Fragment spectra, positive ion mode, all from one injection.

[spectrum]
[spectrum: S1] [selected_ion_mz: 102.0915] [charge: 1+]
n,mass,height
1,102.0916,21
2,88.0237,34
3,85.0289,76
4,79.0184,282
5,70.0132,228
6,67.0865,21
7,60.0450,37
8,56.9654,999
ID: Tentative composition C5H12NO+. This spectrum alone may not be enough to confirm it. Much of the strong signal is not assigned to this ion. RT 6.9 min.

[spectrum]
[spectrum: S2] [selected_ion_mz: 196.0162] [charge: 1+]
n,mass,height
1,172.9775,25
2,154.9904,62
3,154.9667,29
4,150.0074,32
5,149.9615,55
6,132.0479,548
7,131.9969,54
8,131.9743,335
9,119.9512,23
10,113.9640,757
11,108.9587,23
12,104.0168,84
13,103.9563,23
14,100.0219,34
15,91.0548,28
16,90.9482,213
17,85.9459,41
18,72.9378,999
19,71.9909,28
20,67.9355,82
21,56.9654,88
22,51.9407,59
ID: Reads as inorganic or metal-containing ion. A better scan would help confirm this. RT 6.8 min.

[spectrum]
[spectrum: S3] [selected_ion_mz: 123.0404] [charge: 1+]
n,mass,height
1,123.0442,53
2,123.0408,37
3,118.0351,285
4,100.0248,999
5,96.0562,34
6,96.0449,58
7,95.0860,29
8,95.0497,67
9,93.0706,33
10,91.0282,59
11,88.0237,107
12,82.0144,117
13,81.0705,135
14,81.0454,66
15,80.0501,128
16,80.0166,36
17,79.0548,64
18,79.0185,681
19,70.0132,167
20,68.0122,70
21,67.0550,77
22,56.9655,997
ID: Fragments with one fitting formula: 67.0550 C5H7+. RT 6.8 min.

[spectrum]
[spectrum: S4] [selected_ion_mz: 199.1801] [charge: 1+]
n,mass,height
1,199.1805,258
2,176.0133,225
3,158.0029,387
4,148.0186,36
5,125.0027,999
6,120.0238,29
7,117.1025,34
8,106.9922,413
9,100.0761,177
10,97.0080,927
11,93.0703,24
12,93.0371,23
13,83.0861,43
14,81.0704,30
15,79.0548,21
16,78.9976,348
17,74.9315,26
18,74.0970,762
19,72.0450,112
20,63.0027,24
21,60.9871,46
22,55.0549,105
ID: Likely formula C11H22N2O ([M+H]+, ion C11H23N2O+). Much of the strong signal is not assigned to this ion. RT 6.9 min.

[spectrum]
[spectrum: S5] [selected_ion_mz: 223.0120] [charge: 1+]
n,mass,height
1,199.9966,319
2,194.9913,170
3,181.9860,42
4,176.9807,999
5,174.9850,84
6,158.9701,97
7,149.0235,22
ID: Reads as metal adduct ion. RT 6.8 min.

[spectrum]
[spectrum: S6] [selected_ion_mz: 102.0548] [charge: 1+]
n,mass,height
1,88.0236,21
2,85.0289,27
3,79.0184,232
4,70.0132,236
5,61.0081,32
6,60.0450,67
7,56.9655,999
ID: Tentative composition C4H8NO2+. Much of the strong signal is not assigned to this ion. RT 6.8 min.

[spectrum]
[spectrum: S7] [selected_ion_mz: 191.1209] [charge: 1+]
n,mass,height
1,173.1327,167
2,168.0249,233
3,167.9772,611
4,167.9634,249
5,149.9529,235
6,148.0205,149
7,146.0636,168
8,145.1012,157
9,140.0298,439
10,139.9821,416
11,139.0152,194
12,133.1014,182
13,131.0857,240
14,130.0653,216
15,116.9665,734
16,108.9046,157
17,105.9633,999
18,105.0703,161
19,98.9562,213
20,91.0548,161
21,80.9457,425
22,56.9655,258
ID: Precursor loses C2H7N to 146.0636. RT 6.8 min.

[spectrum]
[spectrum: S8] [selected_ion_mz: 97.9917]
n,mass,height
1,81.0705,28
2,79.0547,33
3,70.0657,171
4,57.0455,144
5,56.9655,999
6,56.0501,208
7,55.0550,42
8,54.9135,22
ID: Unassigned. RT 6.8 min.

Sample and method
Organism: Arabidopsis thaliana
Acquired on: Q Exactive
Material: leaves
Method: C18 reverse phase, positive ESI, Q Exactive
Genotype: wild type (Col)
Extract: methanol-water (1:1)
Treatment: wounding
Time: 6 h after wounding
Setting: far-red enriched light
Dataset: Athaliana WT mutant 0-6h positive mode
